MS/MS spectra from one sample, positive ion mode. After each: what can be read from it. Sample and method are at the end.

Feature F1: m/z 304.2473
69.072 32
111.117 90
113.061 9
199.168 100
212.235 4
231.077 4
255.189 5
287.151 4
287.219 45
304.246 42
Tentative composition C16H34NO4+. This spectrum alone may not be enough to confirm it. RT = 1.6 min.
Chance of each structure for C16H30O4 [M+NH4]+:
  2,2,4-Trimethyl-1,3-pentadienol diisobutyrate, CC(C)C(=O)OCC(C)(C)C(OC(=O)C(C)C)C(C)C 0.40
  (3-butanoyloxy-2,2,4-trimethylpentyl) butanoate, CCCC(=O)OCC(C)(C)C(OC(=O)CCC)C(C)C 0.04
  other 0.56
Peak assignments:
  111.117: C8H15+
  199.168: C12H23O2+
  304.246: precursor

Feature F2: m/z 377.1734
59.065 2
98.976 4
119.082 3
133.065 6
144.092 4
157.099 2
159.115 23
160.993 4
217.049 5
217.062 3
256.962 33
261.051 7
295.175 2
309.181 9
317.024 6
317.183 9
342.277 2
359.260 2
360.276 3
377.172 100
Tentative composition C22H26NaO4+. This ion alone may not settle the call. RT = 1.6 min

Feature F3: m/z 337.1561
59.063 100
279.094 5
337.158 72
Tentative composition C23H22NaO+. This ion alone may not settle the call. RT = 1.6 min

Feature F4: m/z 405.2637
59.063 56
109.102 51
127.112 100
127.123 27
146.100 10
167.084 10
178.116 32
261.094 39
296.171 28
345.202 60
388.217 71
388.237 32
Tentative composition C24H37O5+. A better scan would help confirm this. RT = 1.7 min

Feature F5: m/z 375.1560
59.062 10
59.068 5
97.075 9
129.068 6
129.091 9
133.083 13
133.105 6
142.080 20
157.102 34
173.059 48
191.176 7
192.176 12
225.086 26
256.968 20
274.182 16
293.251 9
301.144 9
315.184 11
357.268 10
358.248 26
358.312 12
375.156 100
Low-mass fragments fit 157.102 C12H13+, 97.075 C5H9N2+. No formula scored well. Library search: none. RT = 1.5 min

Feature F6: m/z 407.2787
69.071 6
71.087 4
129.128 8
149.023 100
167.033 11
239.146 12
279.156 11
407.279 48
C24H39O5+; most likely C24H38O5 as [M+H]+. No structure assigned. Class: Benzene and substituted derivatives. A better scan would help confirm this. RT = 1.7 min.
Peak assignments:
  129.128: C8H17O+
  149.023: C8H5O3+
  407.279: precursor

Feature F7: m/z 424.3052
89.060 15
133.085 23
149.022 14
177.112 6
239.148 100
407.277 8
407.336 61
Tentative composition C24H42NO5+. This ion alone may not settle the call. Some main peaks are unassigned, so the spectrum may be mixed. RT = 1.8 min

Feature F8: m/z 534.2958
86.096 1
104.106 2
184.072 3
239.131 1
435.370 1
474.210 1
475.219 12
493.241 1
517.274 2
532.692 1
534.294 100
C24H50KNO7P+; most likely C24H50NO7P as [M+K]+. No structure assigned. Class: Glycerophospholipids. RT = 1.6 min.
Peak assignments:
  86.096: C5H12N+
  104.106: C5H14NO+
  475.219: C21H41KO7P+ loss of C3H9N
  534.294: precursor

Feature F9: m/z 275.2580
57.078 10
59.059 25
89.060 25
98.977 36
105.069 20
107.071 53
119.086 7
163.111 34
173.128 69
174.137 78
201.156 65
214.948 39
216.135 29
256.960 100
Low-mass fragments fit 89.060 C4H9O2+, 59.059 C2H7N2+. No formula scored well. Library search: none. RT = 1.9 min

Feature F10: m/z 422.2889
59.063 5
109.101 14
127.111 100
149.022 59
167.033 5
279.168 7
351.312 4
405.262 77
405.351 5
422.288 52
Tentative composition C24H40NO5+. This ion alone may not settle the call. RT = 1.7 min.
Peak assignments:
  109.101: C8H13+
  127.111: C8H15O+
  405.262: C24H37O5+ loss of NH3
  422.288: precursor

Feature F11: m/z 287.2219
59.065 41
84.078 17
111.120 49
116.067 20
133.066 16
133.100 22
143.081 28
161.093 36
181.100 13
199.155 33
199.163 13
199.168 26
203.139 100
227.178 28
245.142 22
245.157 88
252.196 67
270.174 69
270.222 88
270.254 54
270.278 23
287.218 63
Tentative composition C16H31O4+. A better scan would help confirm this. Some main peaks are unassigned, so the spectrum may be mixed. RT = 1.6 min

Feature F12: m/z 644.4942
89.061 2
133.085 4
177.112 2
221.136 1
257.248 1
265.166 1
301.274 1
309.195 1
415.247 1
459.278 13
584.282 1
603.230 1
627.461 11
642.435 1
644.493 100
Tentatively CCCCCCCCCCCCOCCOCCOCCOCCOCCOCCOCCOCCOCCOCCO or a related isomer (C32H66O11, [M+NH4]+). RT = 1.6 min.
Chance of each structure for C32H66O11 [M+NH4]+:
  CCCCCCCCCCCCOCCOCCOCCOCCOCCOCCOCCOCCOCCOCCO 0.35
  CCCCCCCCCCC(C)OCCOCCOCCOCCOCCOCCOCCOCCOCCOCCO (in silico) 0.03
  other 0.62
Peak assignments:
  89.061: C4H9O2+
  133.085: C6H13O3+
  177.112: C8H17O4+
  257.248: C16H33O2+
  265.166: C12H25O6+
  301.274: C18H37O3+
  459.278: C20H43O11+
  644.493: precursor

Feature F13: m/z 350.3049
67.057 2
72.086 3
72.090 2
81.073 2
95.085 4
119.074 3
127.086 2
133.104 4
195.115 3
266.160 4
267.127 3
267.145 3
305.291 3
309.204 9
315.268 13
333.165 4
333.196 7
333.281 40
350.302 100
Precursor loses H2O + NH3 to 315.268. Formula candidates: C22H40NO2+ (28% of fragment height). If right, neutral C22H39NO2, [M+H]+. If C22H40NO2+: fragment formulas: 333.281 C22H37O2+, 315.268 C22H35O+, 95.085 C7H11+. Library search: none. RT = 1.6 min

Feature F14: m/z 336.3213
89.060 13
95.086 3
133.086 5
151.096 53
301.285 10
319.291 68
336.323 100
Precursor loses H2O + NH3 to 301.285. Low-mass fragments fit 89.060 C4H9O2+. No formula scored well. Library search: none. RT = 1.9 min

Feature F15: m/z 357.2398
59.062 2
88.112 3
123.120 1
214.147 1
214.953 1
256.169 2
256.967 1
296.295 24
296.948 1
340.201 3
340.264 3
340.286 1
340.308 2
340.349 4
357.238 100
Tentative composition C18H38KO4+. This ion alone may not settle the call. RT = 1.8 min

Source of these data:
Source: Homo sapiens
Method: positive mode QTOF
Material: cells
Medium: delipidated serum DMEM
Treatment: BSA-oleic acid
Time: 24 hours
Genotype: TM6SF2 wild type overexpression
Dose: 200 uM
Strain: HuH-7_Lok
Project: Metabolomics Workbench ST000680 - GNPS - Functional genomics study on Non Alcoholic fatty liver disease (NAFLD) - part III
MassIVE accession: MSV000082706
